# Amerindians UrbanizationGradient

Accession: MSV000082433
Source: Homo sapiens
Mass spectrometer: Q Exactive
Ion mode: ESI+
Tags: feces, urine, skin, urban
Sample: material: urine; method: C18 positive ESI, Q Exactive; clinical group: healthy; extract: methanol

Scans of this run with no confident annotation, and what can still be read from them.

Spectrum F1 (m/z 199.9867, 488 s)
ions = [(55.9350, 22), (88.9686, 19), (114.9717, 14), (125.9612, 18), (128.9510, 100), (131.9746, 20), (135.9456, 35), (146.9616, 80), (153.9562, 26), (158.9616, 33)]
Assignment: Likely inorganic or metal-containing ion.

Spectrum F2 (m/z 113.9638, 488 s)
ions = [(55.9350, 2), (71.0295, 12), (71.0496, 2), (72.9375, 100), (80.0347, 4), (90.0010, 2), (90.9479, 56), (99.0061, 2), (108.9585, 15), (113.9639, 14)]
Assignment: Reads as iron adduct ion (FeC2H4NO+).

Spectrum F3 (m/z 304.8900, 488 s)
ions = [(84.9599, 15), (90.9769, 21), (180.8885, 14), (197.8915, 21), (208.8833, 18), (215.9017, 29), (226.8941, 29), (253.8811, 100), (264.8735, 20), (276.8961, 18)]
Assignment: Likely inorganic or metal-containing ion.

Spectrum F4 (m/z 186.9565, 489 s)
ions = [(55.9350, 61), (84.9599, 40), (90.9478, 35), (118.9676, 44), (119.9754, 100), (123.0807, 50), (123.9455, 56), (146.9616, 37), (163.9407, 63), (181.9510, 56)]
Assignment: Likely inorganic or metal-containing ion. A better scan would help confirm this.

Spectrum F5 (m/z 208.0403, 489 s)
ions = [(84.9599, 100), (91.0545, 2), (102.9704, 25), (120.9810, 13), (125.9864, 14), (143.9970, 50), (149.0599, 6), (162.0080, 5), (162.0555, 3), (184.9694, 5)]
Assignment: Reads as calcium adduct ion (CaC7H10N3O2+).

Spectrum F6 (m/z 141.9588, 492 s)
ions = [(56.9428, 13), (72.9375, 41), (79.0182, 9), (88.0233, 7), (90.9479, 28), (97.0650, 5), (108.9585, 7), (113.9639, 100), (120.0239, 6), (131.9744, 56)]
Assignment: Likely inorganic or metal-containing ion.

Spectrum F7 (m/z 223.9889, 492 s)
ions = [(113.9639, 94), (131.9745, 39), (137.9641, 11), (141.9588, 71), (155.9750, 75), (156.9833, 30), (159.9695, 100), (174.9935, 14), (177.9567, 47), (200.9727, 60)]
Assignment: Likely inorganic or metal-containing ion.

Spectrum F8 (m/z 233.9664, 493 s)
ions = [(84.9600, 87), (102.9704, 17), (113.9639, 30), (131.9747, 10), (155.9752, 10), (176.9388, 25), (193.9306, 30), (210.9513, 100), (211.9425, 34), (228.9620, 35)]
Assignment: Likely inorganic or metal-containing ion.

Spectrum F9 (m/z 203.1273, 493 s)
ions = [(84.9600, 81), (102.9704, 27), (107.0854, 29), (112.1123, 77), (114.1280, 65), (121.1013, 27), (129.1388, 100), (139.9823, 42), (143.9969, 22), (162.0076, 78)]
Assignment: Likely formula C10H18O4 ([M+H]+, ion C10H19O4+). Much of the strong signal is not assigned to this ion.

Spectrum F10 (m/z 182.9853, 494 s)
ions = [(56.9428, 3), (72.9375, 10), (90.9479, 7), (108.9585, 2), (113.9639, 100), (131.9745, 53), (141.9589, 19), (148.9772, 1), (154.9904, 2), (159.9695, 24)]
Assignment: Likely inorganic or metal-containing ion.

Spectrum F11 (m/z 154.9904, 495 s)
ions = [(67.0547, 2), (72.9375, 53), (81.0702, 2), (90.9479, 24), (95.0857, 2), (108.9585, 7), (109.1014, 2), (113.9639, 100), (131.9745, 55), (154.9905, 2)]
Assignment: Likely inorganic or metal-containing ion.

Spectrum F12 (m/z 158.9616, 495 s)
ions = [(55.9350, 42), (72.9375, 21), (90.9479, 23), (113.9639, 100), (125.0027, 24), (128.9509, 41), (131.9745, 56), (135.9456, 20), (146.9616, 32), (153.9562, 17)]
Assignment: Likely inorganic or metal-containing ion.

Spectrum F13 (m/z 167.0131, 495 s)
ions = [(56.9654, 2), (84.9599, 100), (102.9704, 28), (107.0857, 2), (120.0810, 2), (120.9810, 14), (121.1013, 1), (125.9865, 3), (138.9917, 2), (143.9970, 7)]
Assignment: Likely inorganic or metal-containing ion.

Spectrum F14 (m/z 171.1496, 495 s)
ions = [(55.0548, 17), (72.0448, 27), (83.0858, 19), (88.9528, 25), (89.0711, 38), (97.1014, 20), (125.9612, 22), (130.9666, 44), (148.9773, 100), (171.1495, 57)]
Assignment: Tentative composition C9H19N2O+. Much of the strong signal is not assigned to this ion.

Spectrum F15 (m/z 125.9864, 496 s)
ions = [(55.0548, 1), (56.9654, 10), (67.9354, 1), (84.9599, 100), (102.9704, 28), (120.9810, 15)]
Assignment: Reads as calcium adduct ion (CaC3H4NO2+).

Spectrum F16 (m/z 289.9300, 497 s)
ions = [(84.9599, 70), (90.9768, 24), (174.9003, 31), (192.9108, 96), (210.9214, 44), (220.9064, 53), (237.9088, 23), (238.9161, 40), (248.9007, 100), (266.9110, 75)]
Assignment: Likely inorganic or metal-containing ion.

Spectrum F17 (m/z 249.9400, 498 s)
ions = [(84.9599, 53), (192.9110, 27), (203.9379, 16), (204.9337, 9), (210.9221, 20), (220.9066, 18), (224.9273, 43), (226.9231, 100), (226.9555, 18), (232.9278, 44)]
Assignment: Likely inorganic or metal-containing ion.

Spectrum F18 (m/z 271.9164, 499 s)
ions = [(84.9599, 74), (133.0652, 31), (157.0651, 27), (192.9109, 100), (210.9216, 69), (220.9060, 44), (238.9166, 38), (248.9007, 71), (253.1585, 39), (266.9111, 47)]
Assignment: Likely inorganic or metal-containing ion.

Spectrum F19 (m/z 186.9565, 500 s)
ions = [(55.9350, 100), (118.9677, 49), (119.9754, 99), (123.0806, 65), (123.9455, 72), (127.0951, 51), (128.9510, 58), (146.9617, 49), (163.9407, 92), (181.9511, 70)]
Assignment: Likely inorganic or metal-containing ion.

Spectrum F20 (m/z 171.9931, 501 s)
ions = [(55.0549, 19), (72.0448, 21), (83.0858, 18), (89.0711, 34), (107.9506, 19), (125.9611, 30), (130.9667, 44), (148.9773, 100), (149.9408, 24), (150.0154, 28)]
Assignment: Likely inorganic or metal-containing ion.

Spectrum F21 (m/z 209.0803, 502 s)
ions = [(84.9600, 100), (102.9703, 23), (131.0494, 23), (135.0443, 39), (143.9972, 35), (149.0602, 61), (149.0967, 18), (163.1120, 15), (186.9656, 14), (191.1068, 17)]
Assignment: The ion is C11H13O4+. A better scan would help confirm this. Much of the strong signal is not assigned to this ion.

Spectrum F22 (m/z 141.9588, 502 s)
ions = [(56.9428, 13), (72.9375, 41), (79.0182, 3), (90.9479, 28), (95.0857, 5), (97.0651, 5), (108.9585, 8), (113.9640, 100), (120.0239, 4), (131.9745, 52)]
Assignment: Likely inorganic or metal-containing ion.

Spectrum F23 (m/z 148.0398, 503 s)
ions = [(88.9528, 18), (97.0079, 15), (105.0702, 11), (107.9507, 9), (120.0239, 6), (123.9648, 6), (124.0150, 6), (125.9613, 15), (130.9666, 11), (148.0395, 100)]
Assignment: The ion is C8H6NO2+. A better scan would help confirm this.

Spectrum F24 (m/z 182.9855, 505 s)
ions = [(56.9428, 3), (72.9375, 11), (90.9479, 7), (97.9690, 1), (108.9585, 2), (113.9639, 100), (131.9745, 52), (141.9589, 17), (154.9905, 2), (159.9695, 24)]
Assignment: Likely inorganic or metal-containing ion.

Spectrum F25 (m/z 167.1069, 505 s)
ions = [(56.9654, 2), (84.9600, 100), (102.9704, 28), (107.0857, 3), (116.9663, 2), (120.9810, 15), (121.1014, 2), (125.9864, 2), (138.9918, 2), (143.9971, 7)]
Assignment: Tentative composition C10H15O2+. Much of the strong signal is not assigned to this ion.

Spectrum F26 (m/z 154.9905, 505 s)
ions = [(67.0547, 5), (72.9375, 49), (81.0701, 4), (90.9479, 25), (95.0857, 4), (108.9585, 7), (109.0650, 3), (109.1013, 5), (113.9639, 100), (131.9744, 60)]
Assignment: Likely inorganic or metal-containing ion.

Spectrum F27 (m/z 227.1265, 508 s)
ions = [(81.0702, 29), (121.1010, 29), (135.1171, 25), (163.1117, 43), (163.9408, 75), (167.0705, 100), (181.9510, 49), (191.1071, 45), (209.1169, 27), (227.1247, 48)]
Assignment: Likely formula C12H18O4 ([M+H]+, ion C12H19O4+). A better scan would help confirm this.
Annotated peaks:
- 209.1169: C12H17O3+
- 191.1071: C12H15O2+
- 167.0705: C9H11O3+
- 163.1117: C11H15O+
- 135.1171: C10H15+
- 121.1010: C9H13+
- 81.0702: C6H9+

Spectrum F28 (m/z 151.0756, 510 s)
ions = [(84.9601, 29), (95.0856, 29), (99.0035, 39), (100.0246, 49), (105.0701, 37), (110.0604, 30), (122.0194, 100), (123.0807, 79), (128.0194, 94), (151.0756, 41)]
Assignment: The ion is C9H11O2+. Possibly formed in the source.

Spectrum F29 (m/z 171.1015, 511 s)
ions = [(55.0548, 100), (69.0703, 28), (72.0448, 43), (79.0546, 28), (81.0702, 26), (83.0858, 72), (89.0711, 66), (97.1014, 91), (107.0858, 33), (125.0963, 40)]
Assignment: The ion is C9H15O3+.
Ranked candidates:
- Azelaic acid, O=C(O)CCCCCCCC(=O)O as [M+H-H2O]+ 0.23
- 3-pentan-3-yloxolane-2,5-dione, CCC(CC)C1CC(=O)OC1=O as [M+H]+ 0.04
- other 0.73
Annotated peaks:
- 125.0963: C8H13O+
- 107.0858: C8H11+
- 97.1014: C7H13+
- 83.0858: C6H11+
- 81.0702: C6H9+
- 79.0546: C6H7+
- 69.0703: C5H9+
- 55.0548: C4H7+

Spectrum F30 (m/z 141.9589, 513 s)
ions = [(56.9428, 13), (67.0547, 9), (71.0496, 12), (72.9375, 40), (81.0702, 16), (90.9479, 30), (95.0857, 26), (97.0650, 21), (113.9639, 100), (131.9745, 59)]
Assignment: Likely inorganic or metal-containing ion.

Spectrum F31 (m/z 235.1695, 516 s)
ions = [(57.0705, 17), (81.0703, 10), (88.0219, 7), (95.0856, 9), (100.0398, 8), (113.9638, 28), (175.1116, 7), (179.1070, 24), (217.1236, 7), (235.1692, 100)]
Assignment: The ion is C15H23O2+.
Ranked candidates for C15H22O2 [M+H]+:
- 3,5-Ditert-butyl-4-hydroxybenzaldehyde, CC(C)(C)c1cc(C=O)cc(C(C)(C)C)c1O 0.10
- CCOC(=O)C1=CCC=C(CCC=C(C)C)C1 0.03
- other 0.87
Annotated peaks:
- 235.1692: C15H23O2+ precursor
- 179.1070: C11H15O2+
- 175.1116: C12H15O+
- 95.0856: C7H11+
- 81.0703: C6H9+
- 57.0705: C4H9+

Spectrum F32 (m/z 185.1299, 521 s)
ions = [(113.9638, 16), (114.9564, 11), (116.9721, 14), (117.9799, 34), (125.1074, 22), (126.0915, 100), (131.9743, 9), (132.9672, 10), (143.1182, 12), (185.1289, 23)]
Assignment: Likely formula C9H16N2O2 ([M+H]+, ion C9H17N2O2+).
Annotated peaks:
- 185.1289: C9H17N2O2+ precursor
- 143.1182: C7H15N2O+
- 126.0915: C7H12NO+
- 125.1074: C7H13N2+

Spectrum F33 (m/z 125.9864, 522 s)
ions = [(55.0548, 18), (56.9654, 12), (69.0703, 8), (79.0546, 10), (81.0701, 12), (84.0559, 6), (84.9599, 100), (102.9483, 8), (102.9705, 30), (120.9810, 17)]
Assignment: Likely inorganic or metal-containing ion. A better scan would help confirm this.

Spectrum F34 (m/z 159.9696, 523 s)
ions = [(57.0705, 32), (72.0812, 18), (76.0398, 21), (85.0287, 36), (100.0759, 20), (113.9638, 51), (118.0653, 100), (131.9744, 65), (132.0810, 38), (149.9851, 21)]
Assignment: Reads as iron adduct ion (FeC3H6NO3+).
